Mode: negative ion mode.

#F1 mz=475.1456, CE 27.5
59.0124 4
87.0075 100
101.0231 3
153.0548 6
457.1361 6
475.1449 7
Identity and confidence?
C20H27O13-; most likely C20H28O13 as [M-H]-. No structure assigned.

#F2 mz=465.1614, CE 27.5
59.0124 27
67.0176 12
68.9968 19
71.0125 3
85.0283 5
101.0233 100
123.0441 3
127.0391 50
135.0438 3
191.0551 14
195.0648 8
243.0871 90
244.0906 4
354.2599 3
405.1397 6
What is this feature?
Ion formula C19H29O13-; adduct and structure open.

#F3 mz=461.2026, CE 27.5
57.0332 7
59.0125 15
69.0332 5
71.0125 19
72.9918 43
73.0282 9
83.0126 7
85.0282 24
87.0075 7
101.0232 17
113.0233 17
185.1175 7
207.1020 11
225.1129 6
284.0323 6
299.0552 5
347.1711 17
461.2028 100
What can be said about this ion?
Ion formula C21H33O11-; adduct and structure open.

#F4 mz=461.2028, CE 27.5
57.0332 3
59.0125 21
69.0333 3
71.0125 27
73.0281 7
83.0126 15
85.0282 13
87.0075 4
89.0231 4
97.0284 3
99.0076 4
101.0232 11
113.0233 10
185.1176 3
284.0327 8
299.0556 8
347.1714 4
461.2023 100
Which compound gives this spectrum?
C21H33O11-; most likely C21H34O11 as [M-H]-. No structure assigned.

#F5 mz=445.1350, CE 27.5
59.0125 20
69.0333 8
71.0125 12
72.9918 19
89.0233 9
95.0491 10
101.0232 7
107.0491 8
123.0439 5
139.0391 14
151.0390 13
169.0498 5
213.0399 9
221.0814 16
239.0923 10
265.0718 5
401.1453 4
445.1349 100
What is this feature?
Precursor loses CO2 to 401.1453, C6H12O6 to 265.0718.

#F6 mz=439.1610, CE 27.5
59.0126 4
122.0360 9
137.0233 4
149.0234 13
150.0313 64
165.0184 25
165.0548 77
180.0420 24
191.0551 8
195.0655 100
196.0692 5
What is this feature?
By mass alone: 150.0313 C6H4N3O2-, 122.0360 C5H4N3O-.

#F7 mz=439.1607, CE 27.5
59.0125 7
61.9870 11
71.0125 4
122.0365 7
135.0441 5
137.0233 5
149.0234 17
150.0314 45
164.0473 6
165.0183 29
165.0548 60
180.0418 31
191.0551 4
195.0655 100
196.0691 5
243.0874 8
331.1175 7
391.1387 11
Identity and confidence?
By mass alone: 150.0314 C6H4N3O2-, 122.0365 C5H4N3O-.

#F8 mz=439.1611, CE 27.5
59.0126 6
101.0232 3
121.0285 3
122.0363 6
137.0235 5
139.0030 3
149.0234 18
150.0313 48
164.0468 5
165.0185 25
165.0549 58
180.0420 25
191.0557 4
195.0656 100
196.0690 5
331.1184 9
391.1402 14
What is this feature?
By mass alone: 150.0313 C6H4N3O2-, 122.0363 C5H4N3O-.

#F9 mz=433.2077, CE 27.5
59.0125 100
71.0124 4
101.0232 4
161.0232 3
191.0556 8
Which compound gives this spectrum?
Ion formula C20H33O10-; adduct and structure open.

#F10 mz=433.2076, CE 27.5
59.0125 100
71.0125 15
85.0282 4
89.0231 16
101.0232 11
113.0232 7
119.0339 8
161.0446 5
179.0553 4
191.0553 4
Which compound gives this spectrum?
Best ion formula, uncertain: C20H33O10-. The call may need more than this one scan.

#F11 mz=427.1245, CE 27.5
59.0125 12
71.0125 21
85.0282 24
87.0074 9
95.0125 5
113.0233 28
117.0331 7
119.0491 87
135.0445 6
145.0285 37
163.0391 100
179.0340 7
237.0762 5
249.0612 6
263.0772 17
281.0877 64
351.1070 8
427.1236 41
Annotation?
Ion formula C19H23O11-; adduct and structure open.

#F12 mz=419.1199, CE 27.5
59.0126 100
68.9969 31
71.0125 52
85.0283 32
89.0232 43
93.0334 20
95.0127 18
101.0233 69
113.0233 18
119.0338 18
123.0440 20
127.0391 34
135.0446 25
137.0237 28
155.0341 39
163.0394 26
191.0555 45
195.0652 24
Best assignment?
C17H23O12-; most likely C17H24O12 as [M-H]-. No structure assigned.

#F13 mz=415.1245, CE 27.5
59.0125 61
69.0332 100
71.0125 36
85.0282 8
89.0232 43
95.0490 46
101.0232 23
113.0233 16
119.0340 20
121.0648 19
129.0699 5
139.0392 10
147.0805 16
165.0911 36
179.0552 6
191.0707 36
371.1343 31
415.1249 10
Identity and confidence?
C18H23O11-; most likely C18H24O11 as [M-H]-. No structure assigned.

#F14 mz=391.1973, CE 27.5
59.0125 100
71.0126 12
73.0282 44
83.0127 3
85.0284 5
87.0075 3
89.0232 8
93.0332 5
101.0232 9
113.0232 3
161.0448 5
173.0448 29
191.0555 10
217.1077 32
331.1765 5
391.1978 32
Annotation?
Best ion formula, uncertain: C18H31O9-. The call may need more than this one scan.

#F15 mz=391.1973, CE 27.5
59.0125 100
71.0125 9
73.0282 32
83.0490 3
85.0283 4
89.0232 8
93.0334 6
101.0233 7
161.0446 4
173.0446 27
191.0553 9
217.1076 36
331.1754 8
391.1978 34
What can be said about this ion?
Best ion formula, uncertain: C18H31O9-. The call may need more than this one scan.

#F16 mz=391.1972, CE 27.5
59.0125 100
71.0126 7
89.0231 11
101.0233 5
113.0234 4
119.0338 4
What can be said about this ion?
Best ion formula, uncertain: C18H31O9-. The call may need more than this one scan.

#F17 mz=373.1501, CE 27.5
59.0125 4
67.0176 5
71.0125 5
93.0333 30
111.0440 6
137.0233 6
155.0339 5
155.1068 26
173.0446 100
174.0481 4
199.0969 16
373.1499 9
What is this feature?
Best ion formula, uncertain: C17H25O9-. The call may need more than this one scan.

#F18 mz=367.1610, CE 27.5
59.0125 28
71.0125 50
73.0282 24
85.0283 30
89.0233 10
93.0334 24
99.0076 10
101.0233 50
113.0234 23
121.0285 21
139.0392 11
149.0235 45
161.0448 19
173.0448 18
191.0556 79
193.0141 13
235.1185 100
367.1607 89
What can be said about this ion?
Precursor loses C5H8O4 to 235.1185.

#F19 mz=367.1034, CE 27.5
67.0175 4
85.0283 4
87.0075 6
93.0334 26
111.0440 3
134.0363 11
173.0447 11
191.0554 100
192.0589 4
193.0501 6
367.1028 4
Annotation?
Best ion formula, uncertain: C17H19O9-. The call may need more than this one scan.

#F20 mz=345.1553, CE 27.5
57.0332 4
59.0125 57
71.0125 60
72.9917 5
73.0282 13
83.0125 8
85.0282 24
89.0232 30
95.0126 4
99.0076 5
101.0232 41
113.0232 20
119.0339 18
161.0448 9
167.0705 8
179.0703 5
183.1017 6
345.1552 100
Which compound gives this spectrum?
Best ion formula, uncertain: C16H25O8-. The call may need more than this one scan.

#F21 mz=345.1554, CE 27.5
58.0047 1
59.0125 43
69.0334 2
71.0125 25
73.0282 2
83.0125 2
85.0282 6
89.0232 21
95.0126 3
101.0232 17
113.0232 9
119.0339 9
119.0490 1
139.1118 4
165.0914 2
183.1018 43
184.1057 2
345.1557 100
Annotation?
Best ion formula, uncertain: C16H25O8-. The call may need more than this one scan.

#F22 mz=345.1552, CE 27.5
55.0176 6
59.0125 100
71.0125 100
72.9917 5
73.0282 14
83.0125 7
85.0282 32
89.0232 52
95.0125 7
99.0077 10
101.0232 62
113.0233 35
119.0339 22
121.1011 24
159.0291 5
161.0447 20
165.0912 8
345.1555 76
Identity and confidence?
Best ion formula, uncertain: C16H25O8-. The call may need more than this one scan.

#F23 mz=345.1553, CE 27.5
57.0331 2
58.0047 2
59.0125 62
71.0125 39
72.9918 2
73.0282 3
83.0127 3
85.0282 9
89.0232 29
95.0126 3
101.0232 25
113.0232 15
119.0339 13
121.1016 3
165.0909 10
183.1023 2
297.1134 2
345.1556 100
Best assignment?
Best ion formula, uncertain: C16H25O8-. The call may need more than this one scan.

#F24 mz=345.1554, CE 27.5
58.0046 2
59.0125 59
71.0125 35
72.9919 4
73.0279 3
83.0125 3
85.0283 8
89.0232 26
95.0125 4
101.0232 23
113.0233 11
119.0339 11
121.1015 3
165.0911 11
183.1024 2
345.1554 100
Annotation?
Best ion formula, uncertain: C16H25O8-. The call may need more than this one scan.

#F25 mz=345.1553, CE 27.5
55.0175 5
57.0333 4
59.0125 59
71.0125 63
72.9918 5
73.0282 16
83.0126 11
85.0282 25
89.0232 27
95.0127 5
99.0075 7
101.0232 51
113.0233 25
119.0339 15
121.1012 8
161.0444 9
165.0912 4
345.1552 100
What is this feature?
Best ion formula, uncertain: C16H25O8-. The call may need more than this one scan.

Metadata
Species named by the depositors: Lonicera japonica
Acquired on: Q Exactive
Data set: Reference metabolome of Lonicera japonica, several tissues, redundant spectra removed
